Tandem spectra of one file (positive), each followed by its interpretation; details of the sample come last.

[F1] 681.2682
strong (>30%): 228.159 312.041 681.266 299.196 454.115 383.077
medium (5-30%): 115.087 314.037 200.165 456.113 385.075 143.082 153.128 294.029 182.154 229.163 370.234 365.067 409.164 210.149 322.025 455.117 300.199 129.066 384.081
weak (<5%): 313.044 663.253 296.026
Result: Fragments with one fitting formula: 153.128 C10H17O+, 143.082 C6H11N2O2+, 115.087 C5H11N2O+. No confident formula. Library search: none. Retention time: 514 s.

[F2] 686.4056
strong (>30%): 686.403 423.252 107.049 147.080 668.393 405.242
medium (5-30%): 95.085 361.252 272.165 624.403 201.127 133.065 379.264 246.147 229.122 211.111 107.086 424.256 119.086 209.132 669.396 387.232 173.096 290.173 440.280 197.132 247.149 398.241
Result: Fragments with one fitting formula: 107.086 C8H11+, 107.049 C7H7O+, 95.085 C7H11+. Candidate ion formulas, none certain: C42H56NO7+ (87% of fragment height). Top candidate: [M+H]+ of C42H55NO7. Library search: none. Retention time: 537 s.

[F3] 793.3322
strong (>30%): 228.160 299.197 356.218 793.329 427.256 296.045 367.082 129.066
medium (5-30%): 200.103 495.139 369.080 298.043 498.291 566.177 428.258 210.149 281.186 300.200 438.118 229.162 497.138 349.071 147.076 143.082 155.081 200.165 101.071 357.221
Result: Fragments with one fitting formula: 155.081 C7H11N2O2+, 147.076 C5H11N2O3+, 129.066 C5H9N2O2+. No confident formula. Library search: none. Retention time: 501 s.

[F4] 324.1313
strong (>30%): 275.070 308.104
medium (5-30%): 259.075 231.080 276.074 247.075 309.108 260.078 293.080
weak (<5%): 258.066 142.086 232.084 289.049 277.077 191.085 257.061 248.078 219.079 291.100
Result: C20H19O4+; most likely C20H18O4 as [M+H]+. No structure assigned. Likely class: Benzene and substituted derivatives. The selected precursor is its M+1 isotope peak. Estimated probability 0.86. Retention time: 561 s.

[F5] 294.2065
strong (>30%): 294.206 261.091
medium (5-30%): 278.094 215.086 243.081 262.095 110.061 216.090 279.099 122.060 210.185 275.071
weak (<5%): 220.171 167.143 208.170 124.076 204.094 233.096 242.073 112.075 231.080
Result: Fragments with one fitting formula: 167.143 C11H19O+, 124.076 C7H10NO+, 122.060 C7H8NO+. No confident formula. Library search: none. Retention time: 541 s.

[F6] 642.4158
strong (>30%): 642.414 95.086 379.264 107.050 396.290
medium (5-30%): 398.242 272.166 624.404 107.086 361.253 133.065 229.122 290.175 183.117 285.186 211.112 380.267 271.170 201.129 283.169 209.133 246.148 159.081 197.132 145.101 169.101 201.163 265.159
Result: Mass differences fit H2O to 624.404. Fragments with one fitting formula: 107.086 C8H11+, 107.050 C7H7O+, 95.086 C7H11+. No confident formula. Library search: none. Retention time: 540 s.

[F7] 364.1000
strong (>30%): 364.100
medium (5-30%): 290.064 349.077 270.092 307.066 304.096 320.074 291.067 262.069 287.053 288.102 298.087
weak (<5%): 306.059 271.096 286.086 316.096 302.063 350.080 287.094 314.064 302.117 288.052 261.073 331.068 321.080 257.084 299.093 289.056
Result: Mass differences fit CH4S to 316.096. C21H18NO3S+; most likely C21H17NO3S as [M+H]+. No structure assigned. Estimated probability 0.87. Retention time: 531 s.

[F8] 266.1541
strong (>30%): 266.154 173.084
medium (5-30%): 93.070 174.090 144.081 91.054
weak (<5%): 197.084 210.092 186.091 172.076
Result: Mass differences fit C4H8 to 210.092. C18H20NO+; most likely C18H19NO as [M+H]+. No structure assigned. Likely class: Quinolines and derivatives. Estimated probability 0.87. Retention time: 475 s.

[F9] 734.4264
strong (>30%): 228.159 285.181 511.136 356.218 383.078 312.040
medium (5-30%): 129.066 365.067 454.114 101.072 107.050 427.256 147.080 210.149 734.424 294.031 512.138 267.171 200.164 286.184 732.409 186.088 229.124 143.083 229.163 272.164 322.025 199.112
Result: Fragments with one fitting formula: 129.066 C5H9N2O2+, 107.050 C7H7O+. No confident formula. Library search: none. Retention time: 484 s.

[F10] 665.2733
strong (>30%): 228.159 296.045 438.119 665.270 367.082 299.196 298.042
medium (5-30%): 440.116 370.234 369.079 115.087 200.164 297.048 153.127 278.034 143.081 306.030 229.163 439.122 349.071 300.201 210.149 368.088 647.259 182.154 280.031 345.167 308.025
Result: Fragments with one fitting formula: 143.081 C6H11N2O2+, 115.087 C5H11N2O+. No confident formula. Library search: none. Retention time: 533 s.

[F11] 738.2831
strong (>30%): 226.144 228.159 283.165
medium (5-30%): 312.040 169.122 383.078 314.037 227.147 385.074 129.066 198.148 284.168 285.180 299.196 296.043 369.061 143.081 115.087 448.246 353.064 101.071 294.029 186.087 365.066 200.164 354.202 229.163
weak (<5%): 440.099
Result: Fragments with one fitting formula: 169.122 C10H17O2+, 143.081 C6H11N2O2+, 129.066 C5H9N2O2+. No confident formula. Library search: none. Retention time: 499 s.

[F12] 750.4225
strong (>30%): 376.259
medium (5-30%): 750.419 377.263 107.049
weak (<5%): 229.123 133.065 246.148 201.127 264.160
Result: Fragments with one fitting formula: 107.049 C7H7O+. No confident formula. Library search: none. Retention time: 545 s.

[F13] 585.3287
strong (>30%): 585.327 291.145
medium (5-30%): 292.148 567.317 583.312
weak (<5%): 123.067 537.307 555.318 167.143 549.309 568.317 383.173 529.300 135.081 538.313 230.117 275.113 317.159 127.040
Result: Mass differences fit H2O to 567.317. Fragments with one fitting formula: 123.067 C5H7N4+. No confident formula. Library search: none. Retention time: 562 s.

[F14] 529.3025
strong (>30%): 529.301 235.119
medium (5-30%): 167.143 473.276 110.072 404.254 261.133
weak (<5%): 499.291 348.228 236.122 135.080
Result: Mass differences fit CH2O to 499.291. Fragments with one fitting formula: 167.143 C11H19O+. No confident formula. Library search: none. Retention time: 493 s.

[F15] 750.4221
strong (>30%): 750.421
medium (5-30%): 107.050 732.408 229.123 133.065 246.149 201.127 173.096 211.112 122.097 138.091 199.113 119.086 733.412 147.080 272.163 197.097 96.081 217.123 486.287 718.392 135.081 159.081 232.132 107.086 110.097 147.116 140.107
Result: Fragments with one fitting formula: 138.091 C8H12NO+, 119.086 C9H11+, 96.081 C6H10N+. No confident formula. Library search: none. Retention time: 440 s.

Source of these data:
Organism or sample type: Burkholderia
Instrument: impact
Sample: strain: Burkholderia multivorans CF-1; medium: LB; time: 24 h; extract: ethyl acetate
Study: Burkholderia trimethoprim LB
